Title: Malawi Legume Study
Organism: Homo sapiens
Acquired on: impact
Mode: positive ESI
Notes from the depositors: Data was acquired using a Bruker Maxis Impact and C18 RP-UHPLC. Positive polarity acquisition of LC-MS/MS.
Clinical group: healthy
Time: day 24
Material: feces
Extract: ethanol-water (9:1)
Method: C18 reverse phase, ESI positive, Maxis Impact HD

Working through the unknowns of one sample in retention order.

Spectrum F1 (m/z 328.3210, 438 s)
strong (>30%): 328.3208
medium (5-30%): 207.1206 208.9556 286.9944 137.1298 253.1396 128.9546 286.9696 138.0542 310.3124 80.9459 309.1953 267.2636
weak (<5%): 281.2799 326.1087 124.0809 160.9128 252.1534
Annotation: Best ion formula, uncertain: C20H42NO2+.

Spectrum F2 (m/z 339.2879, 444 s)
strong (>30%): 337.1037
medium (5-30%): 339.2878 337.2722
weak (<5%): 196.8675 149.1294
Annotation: Best ion formula, uncertain: C21H39O3+. This scan alone may not settle the call. Much of the strong signal is not assigned to this ion.

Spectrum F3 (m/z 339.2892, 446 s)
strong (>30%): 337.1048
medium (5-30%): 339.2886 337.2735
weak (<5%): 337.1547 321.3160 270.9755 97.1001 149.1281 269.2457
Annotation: Best ion formula, uncertain: C21H39O3+. This scan alone may not settle the call. Much of the strong signal is not assigned to this ion.

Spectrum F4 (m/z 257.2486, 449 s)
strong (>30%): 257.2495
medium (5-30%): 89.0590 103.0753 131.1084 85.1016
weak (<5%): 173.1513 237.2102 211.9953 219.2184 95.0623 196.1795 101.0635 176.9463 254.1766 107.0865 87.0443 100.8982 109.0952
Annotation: Best ion formula, uncertain: C16H33O2+.

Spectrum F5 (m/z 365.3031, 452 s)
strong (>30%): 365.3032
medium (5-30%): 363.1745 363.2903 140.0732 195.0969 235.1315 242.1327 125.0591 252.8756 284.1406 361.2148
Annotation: Best ion formula, uncertain: C23H41O3+. This scan alone may not settle the call.

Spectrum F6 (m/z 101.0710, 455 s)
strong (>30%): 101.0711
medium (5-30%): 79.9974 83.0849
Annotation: Best ion formula, uncertain: C4H9N2O+.

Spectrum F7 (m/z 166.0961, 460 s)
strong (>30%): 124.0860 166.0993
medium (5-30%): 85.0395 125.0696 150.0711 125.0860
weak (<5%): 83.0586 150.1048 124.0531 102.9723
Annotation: Neutral losses: C2H2O to 124.0860. Low-mass fragments fit 85.0395 C3H5N2O+. No formula scored well. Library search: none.

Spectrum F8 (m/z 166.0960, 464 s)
strong (>30%): 166.0975 124.0869 [C6H10N3+ (C2H2O lost)]
medium (5-30%): 125.0830 81.0447 [C4H5N2+ (C4H7NO lost)] 84.0437 [C4H6NO+ (C4H6N2 lost)] 101.9225
weak (<5%): 123.0934 148.0831 107.0534 150.0656 [C7H8N3O+ (CH4 lost)] 84.9577 126.0740 108.0638 164.0911
Annotation: Best ion formula, uncertain: C8H12N3O+. Confidence 0.51.

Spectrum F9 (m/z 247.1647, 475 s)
strong (>30%): 124.0870 [C6H10N3+ (C6H9N3 lost)] 247.1675 [C12H19N6+ (precursor)]
medium (5-30%): 148.0857 206.1330 129.0532 117.9402 145.9345 165.1146 [C8H13N4+ (C4H6N2 lost)] 207.1267 154.0727 204.9798
Annotation: Best ion formula, uncertain: C12H19N6+. This scan alone may not settle the call. Confidence 0.72.

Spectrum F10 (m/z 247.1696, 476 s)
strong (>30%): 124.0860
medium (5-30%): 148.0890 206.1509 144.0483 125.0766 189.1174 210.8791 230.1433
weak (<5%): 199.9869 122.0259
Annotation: Best ion formula, uncertain: C16H23O2+. This scan alone may not settle the call. Much of the strong signal is not assigned to this ion.

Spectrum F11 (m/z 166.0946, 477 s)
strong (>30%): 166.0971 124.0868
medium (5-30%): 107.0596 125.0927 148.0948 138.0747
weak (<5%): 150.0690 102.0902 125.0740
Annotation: Best ion formula, uncertain: C10H13O2+. What was isolated is the M+1 isotope of that ion.

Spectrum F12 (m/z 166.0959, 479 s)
strong (>30%): 166.0985 [C8H12N3O+ (precursor)] 124.0865 [C6H10N3+ (C2H2O lost)]
medium (5-30%): 125.0812 84.0443 [C4H6NO+ (C4H6N2 lost)]
weak (<5%): 125.1322 148.0933 120.0831 151.0127 97.0806
Annotation: C8H12N3O+; most likely C8H11N3O as [M+H]+. No structure assigned. Confidence 0.86.
Chance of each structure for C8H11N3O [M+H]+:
  CC(=O)Nc1ccc(C)c(N)n1 (in silico), p=8%
  CC(=O)Nc1cc(C)cc(N)n1 (in silico), p=4%
  CC(=O)Nc1nc(N)ccc1C (in silico), p=3%
  something else, p=85%

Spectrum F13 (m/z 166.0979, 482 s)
strong (>30%): 166.0985 [C8H12N3O+ (precursor)] 124.0873 [C6H10N3+ (C2H2O lost)]
medium (5-30%): 125.0810 148.0832 126.0836
weak (<5%): 82.0629 150.0659 [C7H8N3O+ (CH4 lost)] 149.0777 84.0435 107.0518
Annotation: C8H12N3O+; most likely C8H11N3O as [M+H]+. No structure assigned. This scan alone may not settle the call. Confidence 0.76.
Chance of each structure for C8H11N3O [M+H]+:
  N-(2,5-dimethylpyrimidin-4-yl)acetamide, CC(=O)Nc1nc(C)ncc1C (in silico), p=7%
  CC(=O)Nc1cnc(C)nc1C (in silico), p=3%
  CC(=O)Nc1nc(C)cnc1C (in silico), p=3%
  something else, p=87%

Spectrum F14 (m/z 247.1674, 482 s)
strong (>30%): 124.0879 [C6H10N3+ (C6H9N3 lost)]
medium (5-30%): 247.1698 165.1140 [C8H13N4+ (C4H6N2 lost)] 203.0634 113.0006 128.0159 149.0932 122.0573 162.0749 206.1116 206.1438
weak (<5%): 162.1060 125.0866 189.0864 190.9203
Annotation: Composition C12H19N6+; not identified further. This scan alone may not settle the call. Confidence 0.94.

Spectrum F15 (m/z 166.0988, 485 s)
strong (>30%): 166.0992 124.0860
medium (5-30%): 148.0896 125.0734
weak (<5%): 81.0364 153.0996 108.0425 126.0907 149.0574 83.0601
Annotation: Tentative formulas, best first: C8H12N3O+ (score 0.49, explains 54%). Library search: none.

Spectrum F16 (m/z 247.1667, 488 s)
strong (>30%): 124.0873 [C6H10N3+ (C6H9N3 lost)]
medium (5-30%): 207.1372 247.1692 [C12H19N6+ (precursor)] 148.0861 [C8H10N3+ (C4H9N3 lost)] 206.1283 111.0578 136.0866 [C7H10N3+ (C5H9N3 lost)] 184.9755 177.0867 165.0746 145.9341 158.0798 165.1161 168.0396
weak (<5%): 125.0857
Annotation: Best ion formula, uncertain: C12H19N6+. This scan alone may not settle the call. Confidence 0.89.

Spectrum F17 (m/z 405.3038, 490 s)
strong (>30%): 181.0506 [C9H9O4+] 163.0395 [C9H7O3+]
medium (5-30%): 182.0532 405.3067 145.0295 [C9H5O2+] 164.0394 135.0432 [C8H7O2+]
weak (<5%): 117.0320 183.0562 218.8748 320.8639 294.0524 169.1681 220.0934 260.9144 85.1002 360.3352 319.1846
Annotation: [M+H]+ of C25H40O4; a weak lead is hexadecyl 3-(3,4-dihydroxyphenyl)prop-2-enoate, CCCCCCCCCCCCCCCCOC(=O)C=Cc1ccc(O)c(O)c1 or something close to it. Confidence 0.58.
Chance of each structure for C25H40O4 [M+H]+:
  hexadecyl 3-(3,4-dihydroxyphenyl)prop-2-enoate, CCCCCCCCCCCCCCCCOC(=O)C=Cc1ccc(O)c(O)c1, p=58%
  something else, p=42%

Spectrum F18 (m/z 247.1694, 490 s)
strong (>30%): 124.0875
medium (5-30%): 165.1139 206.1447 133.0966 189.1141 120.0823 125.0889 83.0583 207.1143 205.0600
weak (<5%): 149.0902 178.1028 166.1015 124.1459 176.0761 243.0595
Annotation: Best ion formula, uncertain: C16H23O2+. This scan alone may not settle the call. Confidence 0.80.

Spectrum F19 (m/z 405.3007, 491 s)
strong (>30%): 181.0495 [C9H9O4+] 163.0397 [C9H7O3+]
medium (5-30%): 168.0466 375.1190 164.0452 81.0686 [C6H9+] 289.9529 400.4669 333.1419 405.3063 351.1859 156.9725 281.0901 145.0272 [C9H5O2+] 358.8666
weak (<5%): 261.1808 128.0904 141.0605
Annotation: C25H41O4+; most likely C25H40O4 as [M+H]+. No structure assigned. Class: Cinnamic acids and derivatives. This scan alone may not settle the call. Confidence 0.85.
Chance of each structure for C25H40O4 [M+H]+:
  hexadecyl 3-(3,4-dihydroxyphenyl)prop-2-enoate, CCCCCCCCCCCCCCCCOC(=O)C=Cc1ccc(O)c(O)c1, p=37%
  3-[3,4-di(octan-2-yloxy)phenyl]prop-2-enoic acid, CCCCCCC(C)Oc1ccc(C=CC(=O)O)cc1OC(C)CCCCCC, p=3%
  something else, p=60%

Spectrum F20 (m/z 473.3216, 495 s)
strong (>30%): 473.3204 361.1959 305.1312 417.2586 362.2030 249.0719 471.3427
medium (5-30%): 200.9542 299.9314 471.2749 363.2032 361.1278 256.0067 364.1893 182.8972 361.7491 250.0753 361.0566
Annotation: C29H46O3P+; most likely C29H45O3P as [M+H]+. No structure assigned.

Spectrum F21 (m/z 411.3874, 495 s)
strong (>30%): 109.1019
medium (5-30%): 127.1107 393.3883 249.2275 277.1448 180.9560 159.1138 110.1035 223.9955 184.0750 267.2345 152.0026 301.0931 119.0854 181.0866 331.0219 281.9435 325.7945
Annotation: Low-mass fragments fit 119.0854 C9H11+, 109.1019 C8H13+. No formula scored well. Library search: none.

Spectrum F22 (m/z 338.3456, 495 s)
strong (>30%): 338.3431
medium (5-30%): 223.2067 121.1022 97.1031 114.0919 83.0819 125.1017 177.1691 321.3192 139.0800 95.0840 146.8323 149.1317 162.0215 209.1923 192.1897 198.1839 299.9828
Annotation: Neutral losses: NH3 to 321.3192. Low-mass fragments fit 121.1022 C9H13+. No formula scored well. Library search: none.

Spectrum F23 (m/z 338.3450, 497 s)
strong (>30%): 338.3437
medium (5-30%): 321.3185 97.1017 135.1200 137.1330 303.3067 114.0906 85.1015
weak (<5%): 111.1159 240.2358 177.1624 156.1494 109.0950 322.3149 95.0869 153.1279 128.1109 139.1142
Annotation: Composition C22H44NO+; not identified further. This scan alone may not settle the call.

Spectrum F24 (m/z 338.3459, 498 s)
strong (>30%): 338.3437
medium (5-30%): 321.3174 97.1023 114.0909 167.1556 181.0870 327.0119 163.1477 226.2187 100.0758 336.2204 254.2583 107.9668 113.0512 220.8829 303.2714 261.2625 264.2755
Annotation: Neutral losses: NH3 to 321.3174. Low-mass fragments fit 97.1023 C7H13+. No formula scored well. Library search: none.

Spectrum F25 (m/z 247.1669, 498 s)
strong (>30%): 124.0883 [C6H10N3+ (C6H9N3 lost)]
medium (5-30%): 247.1652 [C12H19N6+ (precursor)] 125.0939 206.1445 173.0706 165.1164 124.0398 228.1108 135.9699
weak (<5%): 148.0803 201.1133 [C11H13N4+ (CH6N2 lost)] 188.0043 230.1091 166.0581 190.1581 159.0907 [C10H11N2+ (C2H8N4 lost)] 147.0579
Annotation: Best ion formula, uncertain: C12H19N6+. This scan alone may not settle the call. Confidence 0.85.
